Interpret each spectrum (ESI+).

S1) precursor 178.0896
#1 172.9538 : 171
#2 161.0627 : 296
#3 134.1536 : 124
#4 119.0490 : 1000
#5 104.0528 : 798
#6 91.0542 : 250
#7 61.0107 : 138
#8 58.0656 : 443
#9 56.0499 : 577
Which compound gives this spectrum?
Likely Methionine ethyl ester, CCOC(=O)C(N)CCSC (C7H15NO2S, [M+H]+). Likely class: Carboxylic acids and derivatives. tR 55 s.
Possible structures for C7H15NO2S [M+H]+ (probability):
  Methionine ethyl ester, CCOC(=O)C(N)CCSC 84%
  not listed 16%
Peak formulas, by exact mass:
  56.0499: C3H6N+
  58.0656: C3H8N+
  61.0107: C2H5S+
  91.0542: C7H7+ loss of H9NO2S
  104.0528: C4H10NS+ (piece *C(N)CCSC)
  161.0627: C7H13O2S+ loss of NH3

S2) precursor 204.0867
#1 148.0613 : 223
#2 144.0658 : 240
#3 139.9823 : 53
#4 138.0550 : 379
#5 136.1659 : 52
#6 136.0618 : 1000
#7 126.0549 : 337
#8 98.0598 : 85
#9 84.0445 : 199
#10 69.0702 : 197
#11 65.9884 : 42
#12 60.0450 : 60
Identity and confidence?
The ion is C8H14NO5+. tR 147 s.
Peak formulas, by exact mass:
  60.0450: C2H6NO+
  69.0702: C5H9+
  84.0445: C4H6NO+
  98.0598: C5H8NO+
  126.0549: C6H8NO2+ loss of C2H6O3
  138.0550: C7H8NO2+ loss of CH6O3
  144.0658: C6H10NO3+ loss of C2H4O2
  148.0613: C5H10NO4+ loss of C3H4O

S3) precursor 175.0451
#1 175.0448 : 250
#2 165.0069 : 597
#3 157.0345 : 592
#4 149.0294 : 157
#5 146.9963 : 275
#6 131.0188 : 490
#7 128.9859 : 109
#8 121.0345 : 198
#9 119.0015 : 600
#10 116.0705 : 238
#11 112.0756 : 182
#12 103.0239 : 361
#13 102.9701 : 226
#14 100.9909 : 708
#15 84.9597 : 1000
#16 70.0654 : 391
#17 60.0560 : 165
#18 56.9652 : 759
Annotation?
Mass differences fit H2O to 157.0345. tR 21 s.

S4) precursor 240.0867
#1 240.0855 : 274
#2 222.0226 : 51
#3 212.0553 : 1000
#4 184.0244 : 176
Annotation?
Ion C11H14NO5+, likely [M+H]+ of C11H13NO5; structure open. tR 134 s.
Possible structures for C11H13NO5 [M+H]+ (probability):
  ethyl 4-ethoxy-3-nitrobenzoate, CCOC(=O)c1ccc(OCC)c([N+](=O)[O-])c1 22%
  diethyl 4-oxo-1H-pyridine-3,5-dicarboxylate, CCOC(=O)c1c[nH]cc(C(=O)OCC)c1=O 5%
  not listed 73%
Peak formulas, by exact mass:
  184.0244: C7H6NO5+ loss of C4H8
  212.0553: C9H10NO5+ loss of C2H4
  240.0855: precursor

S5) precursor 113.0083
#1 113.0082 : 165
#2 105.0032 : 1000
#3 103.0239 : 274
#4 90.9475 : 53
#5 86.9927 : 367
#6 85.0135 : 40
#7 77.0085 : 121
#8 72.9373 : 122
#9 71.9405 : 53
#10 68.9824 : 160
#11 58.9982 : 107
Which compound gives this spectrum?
Probably not a sample metabolite as such: magnesium adduct ion, MgC3H5O3+. tR 20 s.

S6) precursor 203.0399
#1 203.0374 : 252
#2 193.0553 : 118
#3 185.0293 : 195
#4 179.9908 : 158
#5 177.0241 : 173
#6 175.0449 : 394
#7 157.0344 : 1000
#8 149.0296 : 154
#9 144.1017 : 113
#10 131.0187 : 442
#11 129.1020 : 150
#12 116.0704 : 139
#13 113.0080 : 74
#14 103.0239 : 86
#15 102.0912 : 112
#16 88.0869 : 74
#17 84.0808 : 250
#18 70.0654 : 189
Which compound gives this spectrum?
Mass differences fit H2O to 185.0293, CO to 175.0449, CH2O2 to 157.0344. tR 20 s.

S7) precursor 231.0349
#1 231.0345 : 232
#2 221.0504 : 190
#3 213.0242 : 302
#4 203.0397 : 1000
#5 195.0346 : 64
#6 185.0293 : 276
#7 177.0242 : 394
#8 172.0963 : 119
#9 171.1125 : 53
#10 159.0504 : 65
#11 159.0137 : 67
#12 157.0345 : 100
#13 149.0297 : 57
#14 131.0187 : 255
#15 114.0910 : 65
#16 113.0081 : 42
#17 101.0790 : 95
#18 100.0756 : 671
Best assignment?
Formula candidates: C8H12N2O2PS+, score 0.18. Mass differences fit H2O to 213.0242, CO to 203.0397, CH2O2 to 185.0293, C2H2O3 to 157.0345. tR 22 s.

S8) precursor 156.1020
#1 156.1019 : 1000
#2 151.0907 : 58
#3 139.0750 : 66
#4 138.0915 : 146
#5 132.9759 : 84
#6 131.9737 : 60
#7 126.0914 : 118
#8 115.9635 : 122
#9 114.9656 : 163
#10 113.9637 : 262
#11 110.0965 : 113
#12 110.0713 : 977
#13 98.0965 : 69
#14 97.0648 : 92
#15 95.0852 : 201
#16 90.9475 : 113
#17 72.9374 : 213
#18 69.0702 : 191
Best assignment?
Ion C8H14NO2+, likely [M+H]+ of C8H13NO2; structure open. tR 133 s.

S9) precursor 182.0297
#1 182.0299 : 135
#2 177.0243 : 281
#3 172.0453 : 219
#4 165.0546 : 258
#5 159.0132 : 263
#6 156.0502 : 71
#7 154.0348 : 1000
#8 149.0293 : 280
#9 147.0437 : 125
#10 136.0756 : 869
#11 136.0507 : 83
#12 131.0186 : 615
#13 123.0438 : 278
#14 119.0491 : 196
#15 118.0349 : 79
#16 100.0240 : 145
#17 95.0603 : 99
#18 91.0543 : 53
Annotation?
Mass differences fit CO to 154.0348. tR 24 s.

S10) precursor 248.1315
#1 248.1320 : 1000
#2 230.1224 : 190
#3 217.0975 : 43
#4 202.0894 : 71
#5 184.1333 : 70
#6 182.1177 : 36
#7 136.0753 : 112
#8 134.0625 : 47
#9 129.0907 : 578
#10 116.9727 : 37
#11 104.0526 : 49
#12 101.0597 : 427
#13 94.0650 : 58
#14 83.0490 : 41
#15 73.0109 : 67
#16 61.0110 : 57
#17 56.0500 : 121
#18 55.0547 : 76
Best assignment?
Ion formula probably C11H22NO3S+. tR 48 s.
Peak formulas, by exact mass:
  55.0547: C4H7+
  56.0500: C3H6N+
  61.0110: C2H5S+
  73.0109: C3H5S+
  83.0490: C5H7O+
  94.0650: C6H8N+
  101.0597: C5H9O2+
  104.0526: C4H10NS+
  129.0907: C7H13O2+
  134.0625: C5H12NOS+
  136.0753: C8H10NO+
  182.1177: C10H16NO2+ loss of CH6OS
  184.1333: C10H18NO2+ loss of CH4OS
  202.0894: C9H16NO2S+ loss of C2H6O
  248.1320: precursor

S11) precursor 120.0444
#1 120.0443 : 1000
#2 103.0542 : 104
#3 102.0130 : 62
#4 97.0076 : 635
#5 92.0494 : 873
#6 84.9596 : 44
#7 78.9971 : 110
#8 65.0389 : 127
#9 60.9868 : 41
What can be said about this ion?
[M+H-H2O]+ of C7H7NO2; a weak lead is 2-Aminobenzoic acid, Nc1ccccc1C(=O)O or something close to it. tR 39 s.
Possible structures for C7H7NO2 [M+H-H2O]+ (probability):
  2-Aminobenzoic acid, Nc1ccccc1C(=O)O 34%
  4-aminobenzoic acid, Nc1ccc(C(=O)O)cc1 4%
  not listed 62%
Peak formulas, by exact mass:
  65.0389: C5H5+ loss of C2HNO
  92.0494: C6H6N+ loss of CO
  120.0443: precursor

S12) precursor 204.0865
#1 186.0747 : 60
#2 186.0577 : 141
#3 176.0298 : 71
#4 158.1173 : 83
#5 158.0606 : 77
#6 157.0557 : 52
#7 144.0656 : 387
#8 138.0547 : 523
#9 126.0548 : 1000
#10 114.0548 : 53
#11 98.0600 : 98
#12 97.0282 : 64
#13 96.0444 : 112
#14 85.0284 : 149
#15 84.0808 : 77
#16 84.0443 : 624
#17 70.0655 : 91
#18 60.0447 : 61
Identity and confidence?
Likely N-acetylglucosamine, CC(=O)NC1C(O)OC(CO)C(O)C1O or a close isomer (C8H15NO6, [M+H-H2O]+). Likely class: Organooxygen compounds. tR 25 s.
Possible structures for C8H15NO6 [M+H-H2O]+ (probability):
  N-acetylglucosamine, CC(=O)NC1C(O)OC(CO)C(O)C1O 22%
  N-Acetyl-D-Mannosamine, CC(=O)NC(C=O)C(O)C(O)C(O)CO 5%
  not listed 73%
Peak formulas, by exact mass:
  60.0447: C2H6NO+
  70.0655: C4H8N+
  84.0443: C4H6NO+
  84.0808: C5H10N+
  85.0284: C4H5O2+
  96.0444: C5H6NO+
  97.0282: C5H5O2+
  98.0600: C5H8NO+
  114.0548: C5H8NO2+ loss of C3H6O3
  126.0548: C6H8NO2+ loss of C2H6O3
  138.0547: C7H8NO2+ loss of CH6O3
  144.0656: C6H10NO3+ loss of C2H4O2

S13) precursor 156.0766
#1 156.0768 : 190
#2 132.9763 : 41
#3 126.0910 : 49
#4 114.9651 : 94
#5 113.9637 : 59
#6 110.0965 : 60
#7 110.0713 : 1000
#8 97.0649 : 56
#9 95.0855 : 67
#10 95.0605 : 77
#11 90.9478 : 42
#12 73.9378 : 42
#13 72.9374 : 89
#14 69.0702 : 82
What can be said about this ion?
Likely histidine, NC(Cc1c[nH]cn1)C(=O)O (C6H9N3O2, [M+H]+). Likely class: Carboxylic acids and derivatives. tR 135 s.
Possible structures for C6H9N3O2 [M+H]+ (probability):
  histidine, NC(Cc1c[nH]cn1)C(=O)O 87%
  not listed 13%
Peak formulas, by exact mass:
  69.0702: C5H9+ loss of CHN3O2
  95.0605: C5H7N2+ loss of CH3NO2
  110.0713: C5H8N3+ histidine immonium
  156.0768: precursor

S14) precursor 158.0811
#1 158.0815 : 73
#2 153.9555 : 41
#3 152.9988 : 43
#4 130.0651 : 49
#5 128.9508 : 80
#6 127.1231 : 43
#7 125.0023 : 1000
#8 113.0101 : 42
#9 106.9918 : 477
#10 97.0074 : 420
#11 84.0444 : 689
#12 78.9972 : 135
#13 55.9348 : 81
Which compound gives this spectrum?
Ion C7H12NO3+, likely [M+H]+ of C7H11NO3; structure open. Much of the strong signal is not assigned to this ion. tR 60 s.

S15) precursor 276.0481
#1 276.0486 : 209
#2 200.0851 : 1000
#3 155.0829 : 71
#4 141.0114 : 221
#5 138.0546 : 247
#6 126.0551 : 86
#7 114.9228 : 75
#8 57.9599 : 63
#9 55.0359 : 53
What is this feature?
By mass alone: 138.0546 C7H8NO2+, 126.0551 C6H8NO2+. tR 20 s.

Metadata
Source given for the study: environmental samples
Acquired on: Q Exactive
Method: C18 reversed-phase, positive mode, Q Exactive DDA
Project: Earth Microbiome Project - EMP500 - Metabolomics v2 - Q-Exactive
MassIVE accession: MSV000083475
